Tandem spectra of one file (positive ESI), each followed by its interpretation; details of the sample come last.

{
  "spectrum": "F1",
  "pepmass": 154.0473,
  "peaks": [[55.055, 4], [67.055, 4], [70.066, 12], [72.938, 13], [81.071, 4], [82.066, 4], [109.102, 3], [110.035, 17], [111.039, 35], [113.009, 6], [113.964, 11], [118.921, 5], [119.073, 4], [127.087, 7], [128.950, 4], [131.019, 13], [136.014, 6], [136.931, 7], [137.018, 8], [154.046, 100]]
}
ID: By mass alone: 110.035 C4H4N3O+, 82.066 C5H8N+, 81.071 C6H9+, 70.066 C4H8N+. No confident formula. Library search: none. The spectrum may be mixed. Eluted at 57 s. Energy setting: 40.

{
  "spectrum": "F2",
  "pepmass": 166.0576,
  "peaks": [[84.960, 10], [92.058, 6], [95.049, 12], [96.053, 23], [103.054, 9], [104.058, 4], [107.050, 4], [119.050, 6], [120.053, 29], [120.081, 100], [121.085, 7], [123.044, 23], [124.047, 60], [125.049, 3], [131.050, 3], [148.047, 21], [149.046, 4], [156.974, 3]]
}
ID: Precursor loses H2O to 148.047, C2H2O to 124.047, CH2O2 to 120.053. By mass alone: 120.081 C8H10N+, 103.054 C8H7+. No confident formula. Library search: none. Eluted at 59 s. Energy setting: 40.

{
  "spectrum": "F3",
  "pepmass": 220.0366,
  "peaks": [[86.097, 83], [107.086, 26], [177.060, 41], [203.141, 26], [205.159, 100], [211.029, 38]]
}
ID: Composition C9H11KNO3+; not identified further. Another ion of the same compound would help confirm this. Much of the strong signal is not assigned to this ion. Eluted at 60 s. Energy setting: 40.

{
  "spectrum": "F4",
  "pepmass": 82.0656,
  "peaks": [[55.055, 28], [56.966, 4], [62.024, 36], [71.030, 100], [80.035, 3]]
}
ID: Precursor loses HCN to 55.055. By mass alone: 55.055 C4H7+. No confident formula. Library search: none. Eluted at 58 s. Energy setting: 40.

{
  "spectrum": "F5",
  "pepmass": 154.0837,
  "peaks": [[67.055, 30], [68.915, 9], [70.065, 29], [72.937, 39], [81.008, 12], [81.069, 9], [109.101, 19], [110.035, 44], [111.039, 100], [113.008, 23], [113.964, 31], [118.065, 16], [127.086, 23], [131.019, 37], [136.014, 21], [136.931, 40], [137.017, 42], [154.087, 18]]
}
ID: Composition C6H13NNaO2+; not identified further. Another ion of the same compound would help confirm this. The spectrum may be mixed. Eluted at 57 s. Energy setting: 40.

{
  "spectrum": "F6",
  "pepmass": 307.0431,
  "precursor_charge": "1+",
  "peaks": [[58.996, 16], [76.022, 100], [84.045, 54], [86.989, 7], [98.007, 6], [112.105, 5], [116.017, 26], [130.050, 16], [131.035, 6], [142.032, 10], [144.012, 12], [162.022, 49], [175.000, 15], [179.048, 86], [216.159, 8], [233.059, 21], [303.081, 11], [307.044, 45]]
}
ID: Composition C10H12KN4O5+; not identified further. Another ion of the same compound would help confirm this. Much of the strong signal is not assigned to this ion. Eluted at 56 s. Energy setting: 40.

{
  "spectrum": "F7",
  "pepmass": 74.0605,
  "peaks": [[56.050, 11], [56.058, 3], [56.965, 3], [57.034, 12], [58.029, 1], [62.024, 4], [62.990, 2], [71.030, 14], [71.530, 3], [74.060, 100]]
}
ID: Likely formula C3H7NO ([M+H]+, ion C3H8NO+). Eluted at 58 s. Energy setting: 40.

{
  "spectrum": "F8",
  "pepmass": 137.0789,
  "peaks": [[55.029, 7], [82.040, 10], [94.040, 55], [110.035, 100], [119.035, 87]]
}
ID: Composition C8H10NO+; not identified further. What was isolated is the M+1 isotope of that ion. The spectrum may be mixed. Eluted at 57 s. Energy setting: 40.

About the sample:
Organism or sample type: Homo sapiens
Instrument: Thermo Q Exactive HF-X Orbitrap
Study design: Untargeted metabolomics of ferroptosis-resistant gastric cancer cells (SNU-668, Erastin-resistant) with ESRP1 knocked down by shRNA versus non-targeting control shRNA. The study asks how loss of ESRP1 changes cell metabolism.
Strain: SNU-668 Erastin-resistant
Material: gastric cancer cells
Method: positive ion mode
Genotype: non-targeting control shRNA
Run details: sample source: NC6
Project: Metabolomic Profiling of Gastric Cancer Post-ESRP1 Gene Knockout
